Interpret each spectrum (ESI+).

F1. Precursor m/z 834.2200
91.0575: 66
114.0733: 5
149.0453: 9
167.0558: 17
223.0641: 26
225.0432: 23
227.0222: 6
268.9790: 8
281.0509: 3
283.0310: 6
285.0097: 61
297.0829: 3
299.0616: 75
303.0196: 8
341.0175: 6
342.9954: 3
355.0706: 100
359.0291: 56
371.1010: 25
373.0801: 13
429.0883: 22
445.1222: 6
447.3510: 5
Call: Likely siloxane background ion. (p = 0.95). Elutes at 11.2 min.

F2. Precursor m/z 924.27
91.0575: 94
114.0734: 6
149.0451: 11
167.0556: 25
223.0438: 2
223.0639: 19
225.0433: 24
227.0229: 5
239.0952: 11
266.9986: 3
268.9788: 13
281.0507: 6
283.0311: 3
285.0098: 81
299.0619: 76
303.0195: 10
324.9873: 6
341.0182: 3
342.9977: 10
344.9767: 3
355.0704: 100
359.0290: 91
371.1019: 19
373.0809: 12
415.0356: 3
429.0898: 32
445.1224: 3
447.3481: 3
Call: Likely siloxane background ion. (p = 0.95). Elutes at 11.2 min.

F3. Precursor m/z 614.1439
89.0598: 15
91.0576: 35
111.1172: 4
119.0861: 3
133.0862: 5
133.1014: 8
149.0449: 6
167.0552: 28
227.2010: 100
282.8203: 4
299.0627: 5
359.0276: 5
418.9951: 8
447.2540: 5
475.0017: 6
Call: Likely siloxane background ion. A better scan would help confirm this. (p = 0.93). Elutes at 11.3 min.

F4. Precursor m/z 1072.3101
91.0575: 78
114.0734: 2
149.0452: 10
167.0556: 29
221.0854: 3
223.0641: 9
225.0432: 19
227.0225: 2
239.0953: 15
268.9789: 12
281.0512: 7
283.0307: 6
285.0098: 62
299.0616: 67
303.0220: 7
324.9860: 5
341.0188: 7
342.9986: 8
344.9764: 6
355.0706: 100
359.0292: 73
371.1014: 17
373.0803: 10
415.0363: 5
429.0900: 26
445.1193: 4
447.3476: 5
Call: Likely siloxane background ion. (p = 0.95). Elutes at 11.4 min.

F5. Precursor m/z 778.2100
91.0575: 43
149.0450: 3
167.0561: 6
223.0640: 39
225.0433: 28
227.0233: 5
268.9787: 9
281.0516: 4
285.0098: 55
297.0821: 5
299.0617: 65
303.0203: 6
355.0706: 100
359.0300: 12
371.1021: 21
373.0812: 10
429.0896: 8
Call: Likely siloxane background ion. (p = 0.95). Elutes at 11.4 min.

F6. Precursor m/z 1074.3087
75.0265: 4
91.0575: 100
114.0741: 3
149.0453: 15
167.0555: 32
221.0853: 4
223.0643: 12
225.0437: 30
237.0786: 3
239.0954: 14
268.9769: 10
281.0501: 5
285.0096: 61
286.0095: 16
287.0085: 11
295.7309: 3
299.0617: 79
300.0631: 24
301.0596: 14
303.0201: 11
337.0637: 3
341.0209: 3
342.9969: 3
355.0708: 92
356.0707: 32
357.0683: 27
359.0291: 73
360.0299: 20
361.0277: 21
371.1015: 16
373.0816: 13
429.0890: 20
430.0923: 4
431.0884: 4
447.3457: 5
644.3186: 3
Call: Likely siloxane background ion. (p = 0.95). Elutes at 11.5 min.

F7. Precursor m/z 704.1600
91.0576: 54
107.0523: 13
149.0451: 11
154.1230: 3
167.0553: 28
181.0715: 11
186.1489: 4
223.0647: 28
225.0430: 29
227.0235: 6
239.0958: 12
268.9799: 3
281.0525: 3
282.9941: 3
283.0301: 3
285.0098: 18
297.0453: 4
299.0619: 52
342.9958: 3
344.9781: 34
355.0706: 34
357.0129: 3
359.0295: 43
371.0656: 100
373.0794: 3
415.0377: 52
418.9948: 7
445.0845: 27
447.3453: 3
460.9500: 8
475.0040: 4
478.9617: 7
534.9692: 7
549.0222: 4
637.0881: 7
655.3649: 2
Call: Likely siloxane background ion. (p = 0.95). Elutes at 11.5 min.

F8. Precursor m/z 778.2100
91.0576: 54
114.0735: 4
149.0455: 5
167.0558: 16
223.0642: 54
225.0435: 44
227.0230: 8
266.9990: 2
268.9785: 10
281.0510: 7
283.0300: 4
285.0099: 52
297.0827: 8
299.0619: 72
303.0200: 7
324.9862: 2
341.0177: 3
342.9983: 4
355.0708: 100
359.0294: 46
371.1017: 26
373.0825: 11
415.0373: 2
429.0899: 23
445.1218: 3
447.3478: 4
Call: Likely siloxane background ion. (p = 0.95). Elutes at 11.5 min.

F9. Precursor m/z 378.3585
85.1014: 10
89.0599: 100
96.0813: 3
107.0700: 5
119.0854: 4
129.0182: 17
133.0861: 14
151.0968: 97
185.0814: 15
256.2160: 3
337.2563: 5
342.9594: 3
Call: Fragments with one fitting formula: 151.0968 C6H15O4+, 133.0861 C6H13O3+, 129.0182 C5H5O4+, 89.0599 C4H9O2+, 85.1014 C6H13+. Elutes at 11.6 min.

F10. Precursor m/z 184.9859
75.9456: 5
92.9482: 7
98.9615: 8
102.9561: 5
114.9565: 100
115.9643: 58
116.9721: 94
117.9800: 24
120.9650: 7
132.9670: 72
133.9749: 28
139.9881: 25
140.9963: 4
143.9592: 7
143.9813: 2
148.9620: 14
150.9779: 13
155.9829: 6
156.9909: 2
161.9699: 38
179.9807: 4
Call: Likely inorganic or metal-containing ion. (p = 0.80). Elutes at 11.6 min.

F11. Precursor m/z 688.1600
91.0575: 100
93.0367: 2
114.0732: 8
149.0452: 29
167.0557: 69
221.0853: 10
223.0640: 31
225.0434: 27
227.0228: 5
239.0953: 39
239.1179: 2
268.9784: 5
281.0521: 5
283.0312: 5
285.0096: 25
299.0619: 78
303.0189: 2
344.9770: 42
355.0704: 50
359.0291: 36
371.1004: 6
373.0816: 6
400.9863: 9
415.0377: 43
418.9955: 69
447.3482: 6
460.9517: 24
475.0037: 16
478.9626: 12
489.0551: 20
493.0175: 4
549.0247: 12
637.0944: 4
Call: Likely siloxane background ion. (p = 0.95). Elutes at 11.6 min.

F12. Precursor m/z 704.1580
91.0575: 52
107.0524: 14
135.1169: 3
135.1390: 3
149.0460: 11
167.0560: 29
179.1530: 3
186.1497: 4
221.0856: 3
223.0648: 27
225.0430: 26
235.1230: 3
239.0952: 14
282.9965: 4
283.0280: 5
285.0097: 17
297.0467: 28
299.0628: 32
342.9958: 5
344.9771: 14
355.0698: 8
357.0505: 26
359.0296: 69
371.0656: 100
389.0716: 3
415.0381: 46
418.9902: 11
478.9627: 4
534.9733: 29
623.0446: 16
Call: Likely siloxane background ion. (p = 0.95). Elutes at 11.6 min.

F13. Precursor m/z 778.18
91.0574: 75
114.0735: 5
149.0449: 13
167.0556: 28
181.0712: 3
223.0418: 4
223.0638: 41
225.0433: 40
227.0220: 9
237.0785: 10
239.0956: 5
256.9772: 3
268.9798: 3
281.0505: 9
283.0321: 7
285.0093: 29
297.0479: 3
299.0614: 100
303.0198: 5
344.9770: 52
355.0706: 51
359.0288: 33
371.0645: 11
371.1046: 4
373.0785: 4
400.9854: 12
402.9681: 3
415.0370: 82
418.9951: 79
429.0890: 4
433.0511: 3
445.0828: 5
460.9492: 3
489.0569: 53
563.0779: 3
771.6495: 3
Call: Likely siloxane background ion. (p = 0.95). Elutes at 11.7 min.

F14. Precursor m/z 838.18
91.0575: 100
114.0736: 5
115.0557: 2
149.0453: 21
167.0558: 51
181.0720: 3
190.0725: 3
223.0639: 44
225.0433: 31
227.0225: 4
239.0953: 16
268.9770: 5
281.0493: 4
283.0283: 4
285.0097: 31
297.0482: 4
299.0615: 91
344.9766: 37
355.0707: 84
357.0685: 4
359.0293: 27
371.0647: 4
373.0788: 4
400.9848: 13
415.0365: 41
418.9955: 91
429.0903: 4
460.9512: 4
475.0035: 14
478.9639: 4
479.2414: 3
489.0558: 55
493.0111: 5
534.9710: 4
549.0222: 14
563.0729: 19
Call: Likely siloxane background ion. (p = 0.95). Elutes at 11.7 min.

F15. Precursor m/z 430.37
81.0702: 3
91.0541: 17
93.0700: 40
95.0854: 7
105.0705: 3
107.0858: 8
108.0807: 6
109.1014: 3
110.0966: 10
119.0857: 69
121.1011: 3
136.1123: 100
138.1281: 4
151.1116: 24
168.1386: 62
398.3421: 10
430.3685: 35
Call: Fragments with one fitting formula: 168.1386 C10H18NO+, 151.1116 C10H15O+, 136.1123 C9H14N+, 119.0857 C9H11+, 110.0966 C7H12N+, 108.0807 C7H10N+, 107.0858 C8H11+, 95.0854 C7H11+, 93.0700 C7H9+, 91.0541 C7H7+. Elutes at 11.8 min.

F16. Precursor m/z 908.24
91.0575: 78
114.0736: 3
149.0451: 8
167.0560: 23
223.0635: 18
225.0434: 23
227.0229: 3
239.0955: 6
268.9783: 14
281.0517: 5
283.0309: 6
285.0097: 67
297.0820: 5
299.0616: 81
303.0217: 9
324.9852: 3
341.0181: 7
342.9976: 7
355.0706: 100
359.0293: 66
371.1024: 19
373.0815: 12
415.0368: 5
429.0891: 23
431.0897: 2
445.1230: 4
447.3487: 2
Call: Likely siloxane background ion. (p = 0.95). Elutes at 11.8 min.

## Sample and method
Source given for the study: environmental samples
MS platform: Q Exactive
Sample: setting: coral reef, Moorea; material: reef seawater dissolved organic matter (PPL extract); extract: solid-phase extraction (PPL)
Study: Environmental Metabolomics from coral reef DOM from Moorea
